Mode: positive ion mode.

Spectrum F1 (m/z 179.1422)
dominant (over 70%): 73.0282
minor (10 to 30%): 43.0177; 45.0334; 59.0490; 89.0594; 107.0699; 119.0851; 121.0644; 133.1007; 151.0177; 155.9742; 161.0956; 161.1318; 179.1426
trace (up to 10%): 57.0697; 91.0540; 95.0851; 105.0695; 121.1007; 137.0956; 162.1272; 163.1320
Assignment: C12H19O+; most likely C12H18O as [M+H]+. No structure assigned. Retention time: 12.3 min.

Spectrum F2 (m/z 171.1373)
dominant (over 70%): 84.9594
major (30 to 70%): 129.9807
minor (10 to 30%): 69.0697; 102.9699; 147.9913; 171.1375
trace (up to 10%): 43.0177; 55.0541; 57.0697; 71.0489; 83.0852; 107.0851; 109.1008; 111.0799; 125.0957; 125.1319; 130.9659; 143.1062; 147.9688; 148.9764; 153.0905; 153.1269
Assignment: C10H19O2+; most likely C10H18O2 as [M+H]+. No structure assigned. Some main peaks are unassigned, so the spectrum may be mixed. Retention time: 12.4 min.

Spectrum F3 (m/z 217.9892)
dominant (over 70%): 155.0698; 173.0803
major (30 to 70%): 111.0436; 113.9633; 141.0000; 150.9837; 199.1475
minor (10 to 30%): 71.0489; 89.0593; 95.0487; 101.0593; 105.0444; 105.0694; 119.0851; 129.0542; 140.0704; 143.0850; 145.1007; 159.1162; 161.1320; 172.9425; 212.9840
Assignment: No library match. Formula: undetermined. Retention time: 12.4 min.

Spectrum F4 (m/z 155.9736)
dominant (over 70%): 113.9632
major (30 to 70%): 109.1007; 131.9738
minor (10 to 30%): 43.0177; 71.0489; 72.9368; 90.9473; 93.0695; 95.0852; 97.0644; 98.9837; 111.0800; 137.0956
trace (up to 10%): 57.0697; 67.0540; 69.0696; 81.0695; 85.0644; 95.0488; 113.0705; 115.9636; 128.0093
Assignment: Reads as iron adduct ion (FeC4H6NO2+). Retention time: 12.5 min.

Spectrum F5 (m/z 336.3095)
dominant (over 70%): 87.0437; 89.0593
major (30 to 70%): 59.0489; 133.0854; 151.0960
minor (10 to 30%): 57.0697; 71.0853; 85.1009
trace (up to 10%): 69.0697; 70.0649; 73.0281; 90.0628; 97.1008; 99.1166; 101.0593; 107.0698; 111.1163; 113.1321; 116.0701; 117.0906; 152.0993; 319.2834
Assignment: [M+NH4]+ of C18H38O4; a weak lead is Triethylene Glycol Monododecyl Ether, CCCCCCCCCCCCOCCOCCOCCO or something close to it. Likely class: Organooxygen compounds. Retention time: 12.5 min.
Annotated peaks: 57.0697 C4H9+; 59.0489 C3H7O+; 71.0853 C5H11+; 85.1009 C6H13+; 87.0437 C4H7O2+; 107.0698 C4H11O3+; 117.0906 C6H13O2+; 151.0960 C6H15O4+; 319.2834 C18H39O4+ loss of NH3
Structure candidates for C18H38O4 [M+NH4]+, most likely first: Triethylene Glycol Monododecyl Ether, CCCCCCCCCCCCOCCOCCOCCO: 0.50; not listed: 0.50

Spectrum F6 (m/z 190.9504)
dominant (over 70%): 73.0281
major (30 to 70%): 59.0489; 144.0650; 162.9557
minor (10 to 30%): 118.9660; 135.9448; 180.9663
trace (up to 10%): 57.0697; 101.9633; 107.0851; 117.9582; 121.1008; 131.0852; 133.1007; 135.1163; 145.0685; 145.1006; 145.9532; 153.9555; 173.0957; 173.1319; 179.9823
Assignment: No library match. Formula: undetermined. Precursor loses CO to 162.9557. Retention time: 12.5 min.

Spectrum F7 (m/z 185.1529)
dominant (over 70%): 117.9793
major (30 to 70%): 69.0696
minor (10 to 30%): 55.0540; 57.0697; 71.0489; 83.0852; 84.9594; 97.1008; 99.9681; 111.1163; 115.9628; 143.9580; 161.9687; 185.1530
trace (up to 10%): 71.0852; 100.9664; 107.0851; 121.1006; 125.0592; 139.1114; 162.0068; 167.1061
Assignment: C11H21O2+; most likely C11H20O2 as [M+H]+. No structure assigned. Some main peaks are unassigned, so the spectrum may be mixed. Retention time: 12.6 min.

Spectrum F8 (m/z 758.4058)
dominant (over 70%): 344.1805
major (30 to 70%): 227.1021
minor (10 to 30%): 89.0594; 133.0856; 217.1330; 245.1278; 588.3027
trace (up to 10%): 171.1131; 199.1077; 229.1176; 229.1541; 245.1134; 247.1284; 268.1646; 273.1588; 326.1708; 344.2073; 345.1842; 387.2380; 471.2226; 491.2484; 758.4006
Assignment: C37H56N7O10+; most likely C37H55N7O10 as [M+H]+. No structure assigned. Likely class: Carboxylic acids and derivatives. Retention time: 12.6 min.
Annotated peaks: 199.1077 C9H15N2O3+; 217.1330 C13H17N2O+; 227.1021 C10H15N2O4+; 229.1176 C10H17N2O4+; 229.1541 C11H21N2O3+; 245.1134 C11H13N6O+; 245.1278 C14H17N2O2+; 268.1646 C13H22N3O3+; 344.1805 C15H26N3O6+; 491.2484 C24H35N4O7+; 588.3027 C31H44N2O9+•; 758.4006 C37H56N7O10+ (precursor)
Structure candidates for C37H55N7O10 [M+H]+, most likely first: CC(NC(=O)C(N)C(C)C)C(=O)N1CCCC1C(=O)NC(Cc1ccccc1)C(=O)N1CCCC1C(=O)NC(CCC(=O)O)C(=O)NC(C(=O)O)C(C)C (in silico): 0.22; not listed: 0.78

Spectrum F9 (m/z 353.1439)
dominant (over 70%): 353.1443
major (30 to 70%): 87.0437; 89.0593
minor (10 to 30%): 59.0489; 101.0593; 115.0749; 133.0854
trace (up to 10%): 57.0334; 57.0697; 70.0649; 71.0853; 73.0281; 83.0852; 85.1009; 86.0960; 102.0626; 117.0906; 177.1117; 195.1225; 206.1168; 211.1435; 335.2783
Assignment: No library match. Formula candidates: C15H21N4O6+ (score 0.47, explains 93%). Small ions: 133.0854 C6H13O3+, 117.0906 C6H13O2+, 115.0749 C6H11O2+, 101.0593 C5H9O2+, 89.0593 C4H9O2+, 87.0437 C4H7O2+, 86.0960 C5H12N+, 85.1009 C6H13+, 83.0852 C6H11+, 73.0281 C3H5O2+, 71.0853 C5H11+, 70.0649 C4H8N+, 59.0489 C3H7O+, 57.0697 C4H9+. Possible markers: 133.0854 (polyethylene glycol unit), 89.0593 (polyethylene glycol unit). Retention time: 12.6 min.

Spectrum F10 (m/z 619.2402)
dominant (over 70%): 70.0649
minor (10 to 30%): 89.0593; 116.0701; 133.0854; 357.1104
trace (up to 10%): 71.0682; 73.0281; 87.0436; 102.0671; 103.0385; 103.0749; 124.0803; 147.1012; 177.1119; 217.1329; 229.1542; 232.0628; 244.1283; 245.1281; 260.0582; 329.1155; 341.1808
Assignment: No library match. Formula: undetermined. Small ions: 133.0854 C6H13O3+, 116.0701 C5H10NO2+, 89.0593 C4H9O2+, 87.0436 C4H7O2+, 70.0649 C4H8N+. Possible markers: 89.0593 (polyethylene glycol unit), 70.0649 (proline immonium). Retention time: 12.6 min.

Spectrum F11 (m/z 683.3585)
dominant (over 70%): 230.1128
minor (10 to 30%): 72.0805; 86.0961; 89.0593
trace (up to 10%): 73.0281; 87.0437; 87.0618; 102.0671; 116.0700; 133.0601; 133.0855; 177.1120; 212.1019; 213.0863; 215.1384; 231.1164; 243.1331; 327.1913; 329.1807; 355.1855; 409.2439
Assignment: C31H51N6O11+; most likely C31H50N6O11 as [M+H]+. No structure assigned. Retention time: 12.7 min.
Annotated peaks: 72.0805 C4H10N+; 86.0961 C5H12N+; 89.0593 C4H9O2+; 133.0601 C4H9N2O3+; 133.0855 C6H13O3+; 213.0863 C9H13N2O4+; 230.1128 C9H16N3O4+

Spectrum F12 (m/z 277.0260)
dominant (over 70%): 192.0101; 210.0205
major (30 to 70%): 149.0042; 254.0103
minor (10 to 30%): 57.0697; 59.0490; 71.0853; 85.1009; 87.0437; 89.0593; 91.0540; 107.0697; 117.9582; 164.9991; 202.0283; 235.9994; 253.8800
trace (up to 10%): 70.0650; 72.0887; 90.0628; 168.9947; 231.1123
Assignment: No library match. Formula: undetermined. Small ions: 91.0540 C7H7+, 71.0853 C5H11+, 70.0650 C4H8N+, 59.0490 C3H7O+, 57.0697 C4H9+. Possible markers: 91.0540 (benzyl or tropylium). Retention time: 12.7 min.

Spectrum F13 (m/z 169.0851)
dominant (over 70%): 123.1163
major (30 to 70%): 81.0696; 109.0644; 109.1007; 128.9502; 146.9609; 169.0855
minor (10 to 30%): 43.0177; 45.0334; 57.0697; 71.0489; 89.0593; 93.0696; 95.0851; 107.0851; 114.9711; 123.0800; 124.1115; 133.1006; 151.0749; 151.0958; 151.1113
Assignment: C9H13O3+; most likely C9H12O3 as [M+H]+. No structure assigned. Retention time: 12.7 min.
Annotated peaks: 43.0177 C2H3O+; 45.0334 C2H5O+; 57.0697 C4H9+; 71.0489 C4H7O+ loss of C5H6O2; 81.0696 C6H9+ loss of C3H4O3; 89.0593 C4H9O2+ loss of C5H4O; 93.0696 C7H9+ loss of C2H4O3; 95.0851 C7H11+ loss of C2H2O3; 107.0851 C8H11+ loss of CH2O3; 109.0644 C7H9O+ loss of C2H4O2; 123.0800 C8H11O+ loss of CH2O2; 151.0749 C9H11O2+ loss of H2O; 169.0855 C9H13O3+ (precursor)

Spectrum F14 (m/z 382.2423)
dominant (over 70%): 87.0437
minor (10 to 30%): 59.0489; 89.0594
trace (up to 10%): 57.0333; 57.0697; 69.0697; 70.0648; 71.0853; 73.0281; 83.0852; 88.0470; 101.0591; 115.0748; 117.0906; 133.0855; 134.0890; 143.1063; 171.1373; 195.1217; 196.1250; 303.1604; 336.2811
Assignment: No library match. Formula candidates: C17H36NO8+ (score 0.75, explains 88%). The first would be C17H32O8 as [M+NH4]+. Under C17H36NO8+: peaks explained: 171.1373 C10H19O2+, 133.0855 C6H13O3+, 117.0906 C6H13O2+, 115.0748 C6H11O2+, 101.0591 C5H9O2+, 89.0594 C4H9O2+, 87.0437 C4H7O2+, 59.0489 C3H7O+. Retention time: 12.7 min.

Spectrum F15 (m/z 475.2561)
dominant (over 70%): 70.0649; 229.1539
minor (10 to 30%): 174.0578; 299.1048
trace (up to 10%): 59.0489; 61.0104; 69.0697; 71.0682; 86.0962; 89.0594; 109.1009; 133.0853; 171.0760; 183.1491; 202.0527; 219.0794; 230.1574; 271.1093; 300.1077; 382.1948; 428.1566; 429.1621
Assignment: Ion formula probably C21H39N4O6S+. Retention time: 12.7 min.
Annotated peaks: 70.0649 C4H8N+; 174.0578 C7H12NO2S+; 202.0527 C8H12NO3S+; 229.1539 C11H21N2O3+; 299.1048 C13H19N2O4S+

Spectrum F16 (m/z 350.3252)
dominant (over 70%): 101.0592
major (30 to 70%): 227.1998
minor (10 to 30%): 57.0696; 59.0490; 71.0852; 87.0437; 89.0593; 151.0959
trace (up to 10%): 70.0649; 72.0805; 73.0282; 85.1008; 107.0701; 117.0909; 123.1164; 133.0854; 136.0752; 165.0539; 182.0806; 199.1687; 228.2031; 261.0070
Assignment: C19H44NO4+; most likely C19H40O4 as [M+NH4]+. No structure assigned. Likely class: Organooxygen compounds. Retention time: 12.7 min.
Annotated peaks: 57.0696 C4H9+; 59.0490 C3H7O+; 71.0852 C5H11+; 73.0282 C3H5O2+; 85.1008 C6H13+; 87.0437 C4H7O2+; 101.0592 C5H9O2+; 151.0959 C6H15O4+
Structure candidates for C19H40O4 [M+NH4]+, most likely first: 2-[2-(2-tridecoxyethoxy)ethoxy]ethanol, CCCCCCCCCCCCCOCCOCCOCCO: 0.45; 2-[2-[2-(11-methyldodecoxy)ethoxy]ethoxy]ethanol, CC(C)CCCCCCCCCCOCCOCCOCCO: 0.05; not listed: 0.50

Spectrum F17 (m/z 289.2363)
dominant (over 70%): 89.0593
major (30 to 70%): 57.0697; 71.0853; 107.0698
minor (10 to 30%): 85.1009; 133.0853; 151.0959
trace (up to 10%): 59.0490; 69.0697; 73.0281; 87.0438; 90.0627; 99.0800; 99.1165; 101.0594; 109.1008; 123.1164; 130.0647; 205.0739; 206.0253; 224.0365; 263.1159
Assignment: C16H33O4+; most likely C16H32O4 as [M+H]+. No structure assigned. Likely class: Organooxygen compounds. Retention time: 12.8 min.
Annotated peaks: 57.0697 C4H9+; 59.0490 C3H7O+; 71.0853 C5H11+; 73.0281 C3H5O2+; 85.1009 C6H13+; 87.0438 C4H7O2+; 101.0594 C5H9O2+; 107.0698 C4H11O3+; 151.0959 C6H15O4+
Structure candidates, most likely first: CCCCCCCCOCCOCCOCCOCCO as [M+H-H2O]+: 0.17; CCCCCCCCC=COCCOCCOCCO as [M+H]+ (in silico): 0.12; not listed: 0.71

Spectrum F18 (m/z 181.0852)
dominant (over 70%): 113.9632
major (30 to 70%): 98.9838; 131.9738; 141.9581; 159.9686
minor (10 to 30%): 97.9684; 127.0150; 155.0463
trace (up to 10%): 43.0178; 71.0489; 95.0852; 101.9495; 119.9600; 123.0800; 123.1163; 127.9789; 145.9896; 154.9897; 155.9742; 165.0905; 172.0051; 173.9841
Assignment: Ion formula C10H13O3+; adduct and structure open. A better scan would help confirm this. Some main peaks are unassigned, so the spectrum may be mixed. Retention time: 12.8 min.

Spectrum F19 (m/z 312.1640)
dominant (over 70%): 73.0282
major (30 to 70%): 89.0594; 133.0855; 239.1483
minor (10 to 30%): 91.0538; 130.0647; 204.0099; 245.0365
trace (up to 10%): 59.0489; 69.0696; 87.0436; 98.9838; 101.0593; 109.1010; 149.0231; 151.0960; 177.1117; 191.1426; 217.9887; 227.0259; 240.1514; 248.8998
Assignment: C12H26NO8+; most likely C12H22O8 as [M+NH4]+. No structure assigned. Retention time: 12.8 min.
Annotated peaks: 59.0489 C3H7O+; 69.0696 C5H9+; 73.0282 C3H5O2+; 89.0594 C4H9O2+; 91.0538 C7H7+; 133.0855 C6H13O3+; 149.0231 C8H5O3+; 177.1117 C8H17O4+; 239.1483 C10H23O6+ loss of C2H3NO2
Structure candidates for C12H22O8 [M+NH4]+, most likely first: O=COCCOCCOCCOCCOCCOC=O (in silico): 0.14; O=C(O)CCOCCOCCOCCOCCC(=O)O: 0.07; not listed: 0.79

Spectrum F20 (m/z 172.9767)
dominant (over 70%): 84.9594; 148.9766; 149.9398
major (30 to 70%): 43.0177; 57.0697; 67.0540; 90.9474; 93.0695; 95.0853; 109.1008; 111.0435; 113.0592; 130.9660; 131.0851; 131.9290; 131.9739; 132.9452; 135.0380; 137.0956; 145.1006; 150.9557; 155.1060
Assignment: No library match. Formula: undetermined. Precursor loses C2H2O to 130.9660. Retention time: 12.8 min.

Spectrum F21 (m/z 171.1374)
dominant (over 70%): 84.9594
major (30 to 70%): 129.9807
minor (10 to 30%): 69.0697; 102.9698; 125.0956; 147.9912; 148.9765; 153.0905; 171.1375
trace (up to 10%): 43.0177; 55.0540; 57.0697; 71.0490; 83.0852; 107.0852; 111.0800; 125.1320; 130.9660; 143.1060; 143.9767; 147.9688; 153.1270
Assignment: C10H19O2+; most likely C10H18O2 as [M+H]+. No structure assigned. Some main peaks are unassigned, so the spectrum may be mixed. Retention time: 12.8 min.

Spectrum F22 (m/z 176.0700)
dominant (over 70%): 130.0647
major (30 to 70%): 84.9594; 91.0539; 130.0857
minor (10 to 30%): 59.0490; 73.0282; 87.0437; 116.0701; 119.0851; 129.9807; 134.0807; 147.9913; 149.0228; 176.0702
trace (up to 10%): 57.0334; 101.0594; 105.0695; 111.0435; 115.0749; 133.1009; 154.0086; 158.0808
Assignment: C10H10NO2+; most likely C10H9NO2 as [M+H]+. No structure assigned. Retention time: 12.8 min.

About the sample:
Sample origin: Archangium primigenium
Instrument: Orbitrap Fusion
Method: Orbitrap Fusion
Project: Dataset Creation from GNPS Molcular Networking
